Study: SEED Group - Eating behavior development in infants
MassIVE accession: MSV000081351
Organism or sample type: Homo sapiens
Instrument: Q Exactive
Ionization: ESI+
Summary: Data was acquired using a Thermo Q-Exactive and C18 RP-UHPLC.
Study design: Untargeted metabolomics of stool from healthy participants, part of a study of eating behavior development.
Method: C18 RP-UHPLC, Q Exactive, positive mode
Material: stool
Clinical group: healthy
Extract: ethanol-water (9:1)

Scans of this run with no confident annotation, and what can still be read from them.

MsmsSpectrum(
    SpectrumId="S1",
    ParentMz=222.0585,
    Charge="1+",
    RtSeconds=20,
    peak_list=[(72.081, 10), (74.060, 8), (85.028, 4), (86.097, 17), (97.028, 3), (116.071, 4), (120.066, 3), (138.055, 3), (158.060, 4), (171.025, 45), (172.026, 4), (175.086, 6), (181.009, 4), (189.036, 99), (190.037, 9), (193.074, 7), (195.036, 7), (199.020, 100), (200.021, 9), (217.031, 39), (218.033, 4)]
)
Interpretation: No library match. No confident formula.

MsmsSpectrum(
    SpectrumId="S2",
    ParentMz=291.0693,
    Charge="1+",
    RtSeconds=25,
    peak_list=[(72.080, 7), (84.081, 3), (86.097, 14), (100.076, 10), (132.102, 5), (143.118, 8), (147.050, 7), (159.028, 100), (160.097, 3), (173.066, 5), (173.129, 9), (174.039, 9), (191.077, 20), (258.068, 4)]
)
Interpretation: Best ion formula, uncertain: C10H12N4NaO5+. Confidence 0.68.
Annotated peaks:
72.080: C4H10N+
100.076: C5H10NO+
159.028: C5H4N4NaO+
Ranked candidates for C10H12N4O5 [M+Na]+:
0.26 Inosine, O=c1nc[nH]c2c1ncn2C1OC(CO)C(O)C1O
0.74 none of these

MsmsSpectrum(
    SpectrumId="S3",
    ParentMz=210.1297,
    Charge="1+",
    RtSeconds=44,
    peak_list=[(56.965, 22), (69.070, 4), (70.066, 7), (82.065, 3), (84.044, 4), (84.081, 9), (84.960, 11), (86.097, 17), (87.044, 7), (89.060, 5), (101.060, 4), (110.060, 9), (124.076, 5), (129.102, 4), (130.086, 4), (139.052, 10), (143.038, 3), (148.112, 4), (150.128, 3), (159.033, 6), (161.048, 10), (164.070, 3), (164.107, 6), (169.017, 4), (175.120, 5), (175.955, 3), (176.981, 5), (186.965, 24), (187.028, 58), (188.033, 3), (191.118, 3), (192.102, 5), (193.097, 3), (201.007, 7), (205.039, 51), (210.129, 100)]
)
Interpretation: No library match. No confident formula. Fragments with one fitting formula: 150.128 C10H16N+, 148.112 C10H14N+, 86.097 C5H12N+, 84.081 C5H10N+, 82.065 C5H8N+, 70.066 C4H8N+, 69.070 C5H9+. Possible markers: 86.097 (leucine or isoleucine immonium), 84.081 (lysine or pipecolate immonium).

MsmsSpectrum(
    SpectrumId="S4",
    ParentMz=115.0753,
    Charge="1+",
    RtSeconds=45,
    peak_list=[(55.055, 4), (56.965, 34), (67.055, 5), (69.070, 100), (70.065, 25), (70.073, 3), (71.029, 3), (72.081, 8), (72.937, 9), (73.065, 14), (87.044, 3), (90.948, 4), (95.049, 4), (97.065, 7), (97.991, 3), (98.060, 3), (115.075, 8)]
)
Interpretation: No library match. No confident formula. Mass differences fit C2H2O to 73.065, CH2O2 to 69.070. Fragments with one fitting formula: 73.065 C4H9O+, 70.065 C4H8N+, 69.070 C5H9+, 67.055 C5H7+. Possible markers: 70.065 (proline immonium).

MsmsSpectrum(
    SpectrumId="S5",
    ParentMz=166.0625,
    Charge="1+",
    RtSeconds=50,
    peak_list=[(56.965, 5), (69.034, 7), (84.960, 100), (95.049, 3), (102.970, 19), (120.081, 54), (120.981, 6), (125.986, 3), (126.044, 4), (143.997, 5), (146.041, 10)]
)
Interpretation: Reads as calcium adduct ion (CaC3H14N2O3+). Confidence 0.70.

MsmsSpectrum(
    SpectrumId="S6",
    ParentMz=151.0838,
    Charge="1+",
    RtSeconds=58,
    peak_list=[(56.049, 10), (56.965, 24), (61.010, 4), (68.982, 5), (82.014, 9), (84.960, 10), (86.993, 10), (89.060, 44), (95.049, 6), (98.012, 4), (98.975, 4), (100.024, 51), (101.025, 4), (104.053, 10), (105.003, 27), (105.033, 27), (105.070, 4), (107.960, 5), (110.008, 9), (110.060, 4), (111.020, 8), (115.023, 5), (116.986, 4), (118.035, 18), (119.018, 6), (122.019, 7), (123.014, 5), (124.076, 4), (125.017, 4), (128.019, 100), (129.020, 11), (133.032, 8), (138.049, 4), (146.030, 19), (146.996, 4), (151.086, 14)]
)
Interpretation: Composition C6H12N2NaO+; not identified further. This ion alone may not settle the call. Some main peaks are unassigned, so the spectrum may be mixed.

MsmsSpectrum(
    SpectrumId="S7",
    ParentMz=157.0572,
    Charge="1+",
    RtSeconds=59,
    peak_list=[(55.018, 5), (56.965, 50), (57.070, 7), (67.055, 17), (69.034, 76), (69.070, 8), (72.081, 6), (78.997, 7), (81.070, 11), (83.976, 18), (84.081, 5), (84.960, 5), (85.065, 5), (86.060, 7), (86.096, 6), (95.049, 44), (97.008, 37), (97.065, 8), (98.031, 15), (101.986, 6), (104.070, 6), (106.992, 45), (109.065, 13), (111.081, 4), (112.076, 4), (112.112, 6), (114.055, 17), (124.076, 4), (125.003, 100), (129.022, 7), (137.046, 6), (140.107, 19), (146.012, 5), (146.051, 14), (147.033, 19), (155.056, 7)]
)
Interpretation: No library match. No confident formula. Fragments with one fitting formula: 104.070 C4H10NO2+, 86.060 C4H8NO+, 81.070 C6H9+.

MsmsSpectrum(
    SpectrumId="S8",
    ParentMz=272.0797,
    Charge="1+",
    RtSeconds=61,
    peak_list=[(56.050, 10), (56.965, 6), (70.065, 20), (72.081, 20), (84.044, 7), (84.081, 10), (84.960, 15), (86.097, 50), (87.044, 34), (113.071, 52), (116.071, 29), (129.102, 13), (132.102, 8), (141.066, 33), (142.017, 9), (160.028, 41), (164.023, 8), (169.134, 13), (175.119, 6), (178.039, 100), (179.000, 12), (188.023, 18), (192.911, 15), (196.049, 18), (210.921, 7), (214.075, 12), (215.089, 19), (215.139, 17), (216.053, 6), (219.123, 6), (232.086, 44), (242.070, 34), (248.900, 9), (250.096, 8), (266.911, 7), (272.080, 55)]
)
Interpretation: Likely metal adduct ion. Confidence 0.52.

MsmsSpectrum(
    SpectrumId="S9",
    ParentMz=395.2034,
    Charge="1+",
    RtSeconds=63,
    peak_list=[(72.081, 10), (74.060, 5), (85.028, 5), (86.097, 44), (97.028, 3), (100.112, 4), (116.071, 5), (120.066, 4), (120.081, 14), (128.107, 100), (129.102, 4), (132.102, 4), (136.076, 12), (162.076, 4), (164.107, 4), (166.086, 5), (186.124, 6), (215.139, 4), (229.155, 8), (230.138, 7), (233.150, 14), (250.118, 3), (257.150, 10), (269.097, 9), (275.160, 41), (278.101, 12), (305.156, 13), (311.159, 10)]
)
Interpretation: Best ion formula, uncertain: C16H31N2O9+. Confidence 0.64.
Annotated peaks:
72.081: C4H10N+
74.060: C3H8NO+
85.028: C4H5O2+
86.097: C5H12N+
100.112: C6H14N+
116.071: C5H10NO2+
120.066: C4H10NO3+
120.081: C8H10N+
128.107: C7H14NO+
129.102: C6H13N2O+
132.102: C6H14NO2+
136.076: C8H10NO+
164.107: C10H14NO+
166.086: C9H12NO2+
229.155: C11H21N2O3+
230.138: C11H20NO4+
233.150: C10H21N2O4+
257.150: C12H21N2O4+
269.097: C8H17N2O8+
275.160: C12H23N2O5+
278.101: C14H16NO5+
311.159: C15H23N2O5+

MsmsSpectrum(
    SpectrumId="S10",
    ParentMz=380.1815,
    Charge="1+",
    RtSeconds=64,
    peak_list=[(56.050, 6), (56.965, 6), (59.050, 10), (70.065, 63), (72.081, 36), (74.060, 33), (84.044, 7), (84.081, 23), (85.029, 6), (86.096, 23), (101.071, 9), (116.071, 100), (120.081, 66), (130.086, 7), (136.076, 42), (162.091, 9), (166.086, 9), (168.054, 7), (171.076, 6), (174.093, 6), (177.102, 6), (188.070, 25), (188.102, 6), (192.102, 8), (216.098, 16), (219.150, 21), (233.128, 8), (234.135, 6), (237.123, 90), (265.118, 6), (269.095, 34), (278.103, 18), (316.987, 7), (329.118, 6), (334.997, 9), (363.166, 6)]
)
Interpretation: Tentatively Thr-Tyr-Pro, CC(O)C(N)C(=O)NC(Cc1ccc(O)cc1)C(=O)N1CCCC1C(=O)O or a related isomer (C18H25N3O6, [M+H]+). Confidence 0.50.
Annotated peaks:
56.050: C3H6N+
59.050: C3H7O+
70.065: C4H8N+
72.081: C4H10N+
74.060: C3H8NO+
84.044: C4H6NO+
84.081: C5H10N+
85.029: C4H5O2+
86.096: C5H12N+
101.071: C4H9N2O+
116.071: C5H10NO2+
120.081: C8H10N+
130.086: C6H12NO2+
136.076: C8H10NO+
162.091: C10H12NO+
166.086: C9H12NO2+
171.076: C7H11N2O3+
177.102: C10H13N2O+
188.070: C11H10NO2+
188.102: C7H14N3O3+
192.102: C11H14NO2+
216.098: C8H14N3O4+
219.150: C13H19N2O+
233.128: C13H17N2O2+
234.135: C10H20NO5+
237.123: C12H17N2O3+
265.118: C13H17N2O4+
278.103: C14H16NO5+
Ranked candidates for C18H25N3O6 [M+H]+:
0.18 Thr-Tyr-Pro, CC(O)C(N)C(=O)NC(Cc1ccc(O)cc1)C(=O)N1CCCC1C(=O)O
0.07 Tyr-Thr-Pro, CC(O)C(NC(=O)C(N)Cc1ccc(O)cc1)C(=O)N1CCCC1C(=O)O
0.75 none of these

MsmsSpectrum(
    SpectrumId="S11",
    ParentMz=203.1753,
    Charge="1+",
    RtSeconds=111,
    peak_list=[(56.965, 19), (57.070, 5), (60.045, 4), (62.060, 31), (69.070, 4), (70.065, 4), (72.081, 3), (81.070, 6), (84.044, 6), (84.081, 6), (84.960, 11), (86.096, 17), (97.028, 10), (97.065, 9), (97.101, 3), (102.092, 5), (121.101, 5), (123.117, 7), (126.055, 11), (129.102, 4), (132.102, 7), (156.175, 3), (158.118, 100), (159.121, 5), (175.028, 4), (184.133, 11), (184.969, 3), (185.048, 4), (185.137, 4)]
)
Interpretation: Ion C10H23N2O2+, likely [M+H]+ of C10H22N2O2; structure open. Confidence 0.75.
Annotated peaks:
57.070: C4H9+
62.060: C2H8NO+
69.070: C5H9+
81.070: C6H9+
84.044: C4H6NO+
84.081: C5H10N+
86.096: C5H12N+
97.028: C5H5O2+
97.065: C6H9O+
102.092: C5H12NO+
121.101: C9H13+
123.117: C9H15+
129.102: C6H13N2O+
132.102: C6H14NO2+
158.118: C8H16NO2+

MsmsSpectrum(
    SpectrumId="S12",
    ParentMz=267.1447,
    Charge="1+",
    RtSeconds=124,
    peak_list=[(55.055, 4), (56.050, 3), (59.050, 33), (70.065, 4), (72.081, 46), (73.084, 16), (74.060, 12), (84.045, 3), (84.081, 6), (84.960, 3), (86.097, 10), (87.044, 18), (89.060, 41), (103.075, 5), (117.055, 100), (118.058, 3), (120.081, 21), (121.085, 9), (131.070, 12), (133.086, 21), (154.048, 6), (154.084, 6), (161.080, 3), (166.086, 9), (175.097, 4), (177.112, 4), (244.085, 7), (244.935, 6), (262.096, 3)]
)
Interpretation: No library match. Formula candidates: C12H19N4O3+ (score 0.40, explains 83%). Fragments with one fitting formula: 120.081 C8H10N+, 117.055 C5H9O3+, 89.060 C4H9O2+, 87.044 C4H7O2+, 86.097 C5H12N+, 84.081 C5H10N+, 74.060 C3H8NO+, 72.081 C4H10N+, 59.050 C3H7O+. Possible markers: 120.081 (phenylalanine immonium), 89.060 (polyethylene glycol unit).

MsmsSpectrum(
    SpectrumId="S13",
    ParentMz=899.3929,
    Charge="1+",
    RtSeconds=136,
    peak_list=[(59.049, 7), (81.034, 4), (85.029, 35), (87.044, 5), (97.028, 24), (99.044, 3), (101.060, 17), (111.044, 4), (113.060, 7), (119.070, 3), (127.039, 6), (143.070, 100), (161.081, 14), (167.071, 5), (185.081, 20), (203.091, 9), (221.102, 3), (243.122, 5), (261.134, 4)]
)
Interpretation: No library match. No confident formula. Fragments with one fitting formula: 87.044 C4H7O2+, 85.029 C4H5O2+, 59.049 C3H7O+.

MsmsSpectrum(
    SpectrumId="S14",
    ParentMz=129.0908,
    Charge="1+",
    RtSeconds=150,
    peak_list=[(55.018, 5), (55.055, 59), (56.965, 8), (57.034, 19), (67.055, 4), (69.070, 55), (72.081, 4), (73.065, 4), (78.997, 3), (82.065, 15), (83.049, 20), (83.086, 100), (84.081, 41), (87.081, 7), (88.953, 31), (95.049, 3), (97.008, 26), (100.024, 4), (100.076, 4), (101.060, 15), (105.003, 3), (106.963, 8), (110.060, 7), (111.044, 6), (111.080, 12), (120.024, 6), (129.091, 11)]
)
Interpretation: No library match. No confident formula. Mass differences fit C2H4 to 101.060, CH2O2 to 83.086, C2H6O to 83.049, C2H4O2 to 69.070. Fragments with one fitting formula: 87.081 C5H11O+, 84.081 C5H10N+, 83.086 C6H11+, 83.049 C5H7O+, 82.065 C5H8N+, 69.070 C5H9+, 57.034 C3H5O+, 55.055 C4H7+, 55.018 C3H3O+. Possible markers: 84.081 (lysine or pipecolate immonium).

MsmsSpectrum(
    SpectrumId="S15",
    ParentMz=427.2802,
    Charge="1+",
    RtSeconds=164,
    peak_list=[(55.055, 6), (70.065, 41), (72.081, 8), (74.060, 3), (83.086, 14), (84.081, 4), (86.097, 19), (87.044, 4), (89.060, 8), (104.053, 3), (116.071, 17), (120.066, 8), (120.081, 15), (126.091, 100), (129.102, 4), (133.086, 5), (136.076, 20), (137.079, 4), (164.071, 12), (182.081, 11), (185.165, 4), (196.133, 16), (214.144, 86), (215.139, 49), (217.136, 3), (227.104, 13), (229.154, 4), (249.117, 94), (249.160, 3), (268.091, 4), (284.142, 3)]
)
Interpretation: Best ion formula, uncertain: C22H39N2O6+. A better scan would help confirm this. Confidence 0.83.
Annotated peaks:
55.055: C4H7+
70.065: C4H8N+
72.081: C4H10N+
83.086: C6H11+
86.097: C5H12N+
87.044: C4H7O2+
116.071: C5H10NO2+
120.066: C4H10NO3+
120.081: C8H10N+
126.091: C7H12NO+
129.102: C6H13N2O+
136.076: C8H10NO+
164.071: C9H10NO2+
182.081: C9H12NO3+
196.133: C11H18NO2+
214.144: C11H20NO3+
215.139: C10H19N2O3+
227.104: C10H15N2O4+

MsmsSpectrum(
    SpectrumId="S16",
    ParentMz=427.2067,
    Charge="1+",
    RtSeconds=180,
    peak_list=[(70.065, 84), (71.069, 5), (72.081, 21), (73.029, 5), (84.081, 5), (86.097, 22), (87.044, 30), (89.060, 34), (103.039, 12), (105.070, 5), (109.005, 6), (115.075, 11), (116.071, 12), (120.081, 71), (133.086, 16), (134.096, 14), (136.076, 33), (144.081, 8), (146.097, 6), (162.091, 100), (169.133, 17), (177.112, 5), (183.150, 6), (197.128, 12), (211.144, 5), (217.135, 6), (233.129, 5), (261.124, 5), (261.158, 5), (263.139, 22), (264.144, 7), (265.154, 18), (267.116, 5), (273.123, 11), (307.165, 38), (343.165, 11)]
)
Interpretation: Ion C20H31N2O8+, likely [M+H]+ of C20H30N2O8; structure open. A better scan would help confirm this. Confidence 0.80.
Annotated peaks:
70.065: C4H8N+
72.081: C4H10N+
73.029: C3H5O2+
84.081: C5H10N+
86.097: C5H12N+
87.044: C4H7O2+
89.060: C4H9O2+
103.039: C4H7O3+
105.070: C8H9+
115.075: C6H11O2+
116.071: C5H10NO2+
120.081: C8H10N+
134.096: C9H12N+
136.076: C8H10NO+
144.081: C10H10N+
146.097: C10H12N+
162.091: C10H12NO+
169.133: C9H17N2O+
177.112: C8H17O4+
183.150: C10H19N2O+
197.128: C10H17N2O2+
211.144: C11H19N2O2+
233.129: C13H17N2O2+
261.124: C14H17N2O3+
263.139: C14H19N2O3+
265.154: C14H21N2O3+
307.165: C16H23N2O4+
343.165: C19H23N2O4+
